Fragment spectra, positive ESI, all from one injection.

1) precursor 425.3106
  "57.034","8" "C3H5O+"
  "59.050","100" "C3H7O+"
  "95.086","5" "C7H11+"
  "101.060","16" "C5H9O2+"
  "117.091","21" "C6H13O2+"
  "411.259","9"
Likely PPG (7), CC(O)COC(C)COC(C)COC(C)COC(C)COC(C)COC(C)CO or a close isomer (C21H44O8, [M+H]+). (p = 0.83). RT = 42.6 min.
Ranked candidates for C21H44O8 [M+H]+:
0.32 PPG (7), CC(O)COC(C)COC(C)COC(C)COC(C)COC(C)COC(C)CO
0.06 CC(O)COCC(C)OCC(C)OCC(C)OCC(C)OCC(C)OCC(C)O
0.62 none of these

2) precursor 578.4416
  "85.029","63" "C4H5O2+"
  "95.086","25" "C7H11+"
  "109.102","42" "C8H13+"
  "127.039","23" "C6H7O3+"
  "145.050","43" "C6H9O4+"
  "163.060","32" "C6H11O5+"
  "217.195","34" "C16H25+"
  "229.195","75" "C17H25+"
  "285.258","24"
  "381.351","100"
C34H60NO6+; most likely C34H56O6 as [M+NH4]+. No structure assigned. Likely class: Steroids and steroid derivatives. (p = 0.99). RT = 42.7 min

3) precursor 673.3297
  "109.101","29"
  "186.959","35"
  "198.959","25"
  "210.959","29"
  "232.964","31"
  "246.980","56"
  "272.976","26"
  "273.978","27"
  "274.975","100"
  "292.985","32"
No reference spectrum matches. No confident formula. Small ions: 109.101 C8H13+. RT = 42.7 min

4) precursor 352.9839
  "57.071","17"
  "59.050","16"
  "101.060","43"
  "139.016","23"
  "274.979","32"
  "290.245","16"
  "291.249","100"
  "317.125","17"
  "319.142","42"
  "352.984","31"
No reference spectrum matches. No confident formula. Small ions: 101.060 C5H9O2+. RT = 42.7 min

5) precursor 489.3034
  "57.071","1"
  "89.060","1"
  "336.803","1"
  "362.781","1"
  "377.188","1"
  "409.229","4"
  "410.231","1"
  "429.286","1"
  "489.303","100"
Tentative composition C23H46NaO9+. This ion alone may not settle the call. RT = 42.7 min

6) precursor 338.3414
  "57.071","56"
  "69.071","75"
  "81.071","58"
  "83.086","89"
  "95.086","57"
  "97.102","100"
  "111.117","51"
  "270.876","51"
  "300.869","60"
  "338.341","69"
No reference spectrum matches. Candidate ion formulas, none certain: C22H44NO+ (58% of fragment height). Top candidate: [M+H]+ of C22H43NO. Assuming C22H44NO+: main product ions: 111.117 C8H15+, 97.102 C7H13+, 95.086 C7H11+, 83.086 C6H11+, 81.071 C6H9+, 69.071 C5H9+, 57.071 C4H9+. RT = 42.7 min

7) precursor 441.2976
  "59.050","53" "C3H7O+"
  "81.070","8" "C6H9+"
  "90.977","12"
  "98.985","7"
  "101.060","10" "C5H9O2+"
  "117.091","18" "C6H13O2+"
  "139.015","11"
  "258.912","8"
  "315.156","14"
  "441.298","100" "precursor"
[M+Na]+ of C26H42O4; a weak lead is Diisononyl phthalate, CC(C)CCCCCCOC(=O)c1ccccc1C(=O)OCCCCCCC(C)C or something close to it. (p = 0.55). RT = 42.7 min.
Ranked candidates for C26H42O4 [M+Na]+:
0.55 Diisononyl phthalate, CC(C)CCCCCCOC(=O)c1ccccc1C(=O)OCCCCCCC(C)C
0.08 Dinonyl phthalate, CCCCCCCCCOC(=O)c1ccccc1C(=O)OCCCCCCCCC
0.07 Bis(3,5,5-trimethylhexyl) phthalate, CC(CCOC(=O)c1ccccc1C(=O)OCCC(C)CC(C)(C)C)CC(C)(C)C
0.30 none of these

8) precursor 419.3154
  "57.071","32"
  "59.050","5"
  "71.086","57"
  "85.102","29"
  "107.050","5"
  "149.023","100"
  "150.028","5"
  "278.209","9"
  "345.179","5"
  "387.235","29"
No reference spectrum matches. No confident formula. Small ions: 149.023 C8H5O3+, 107.050 C7H7O+, 85.102 C6H13+, 71.086 C5H11+. RT = 42.7 min

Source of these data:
Source: Bathymodiolus brooksi
MS platform: Q Exactive
Preparation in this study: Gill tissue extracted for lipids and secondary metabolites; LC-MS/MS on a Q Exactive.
Material: gill tissue
Study: Bathymodiolus comp
Tags: metabolomics
